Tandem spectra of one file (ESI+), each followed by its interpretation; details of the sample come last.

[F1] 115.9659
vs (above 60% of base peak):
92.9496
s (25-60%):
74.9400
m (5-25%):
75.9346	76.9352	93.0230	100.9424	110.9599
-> Reads as inorganic or metal-containing ion. Retention 394 s.

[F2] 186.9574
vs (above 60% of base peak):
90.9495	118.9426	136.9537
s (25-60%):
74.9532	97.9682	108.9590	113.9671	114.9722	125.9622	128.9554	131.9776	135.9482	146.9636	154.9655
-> Reads as inorganic or metal-containing ion. Retention 404 s.

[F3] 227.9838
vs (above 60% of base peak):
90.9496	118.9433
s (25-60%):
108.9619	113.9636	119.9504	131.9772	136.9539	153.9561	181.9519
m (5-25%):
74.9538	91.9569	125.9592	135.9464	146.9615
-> Reads as inorganic or metal-containing ion. Retention 405 s.

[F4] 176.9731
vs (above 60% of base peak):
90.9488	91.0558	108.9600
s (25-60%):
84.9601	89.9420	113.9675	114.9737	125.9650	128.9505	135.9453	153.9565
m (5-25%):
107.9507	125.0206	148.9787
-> Reads as inorganic or metal-containing ion. This scan alone may not settle the call. Retention 406 s.

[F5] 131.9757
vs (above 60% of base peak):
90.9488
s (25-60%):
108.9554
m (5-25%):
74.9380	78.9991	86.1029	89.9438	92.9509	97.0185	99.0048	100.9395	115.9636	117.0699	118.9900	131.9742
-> Reads as inorganic or metal-containing ion. This scan alone may not settle the call. Retention 407 s.

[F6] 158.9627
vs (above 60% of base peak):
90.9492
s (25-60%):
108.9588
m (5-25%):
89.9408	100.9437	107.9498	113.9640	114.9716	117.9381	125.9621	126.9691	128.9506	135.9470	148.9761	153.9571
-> Reads as inorganic or metal-containing ion. Retention 408 s.

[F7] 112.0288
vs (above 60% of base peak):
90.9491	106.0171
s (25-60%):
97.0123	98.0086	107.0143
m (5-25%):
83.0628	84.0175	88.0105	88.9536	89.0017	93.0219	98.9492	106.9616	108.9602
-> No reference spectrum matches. No formula scored well. Retention 410 s.

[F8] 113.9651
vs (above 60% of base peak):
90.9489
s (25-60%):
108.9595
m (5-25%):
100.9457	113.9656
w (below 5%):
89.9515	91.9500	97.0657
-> Reads as iron adduct ion (FeC2H4NO+). Retention 413 s.

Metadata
Organism: Mus musculus
MS platform: maXis
Material: heart tissue
Health: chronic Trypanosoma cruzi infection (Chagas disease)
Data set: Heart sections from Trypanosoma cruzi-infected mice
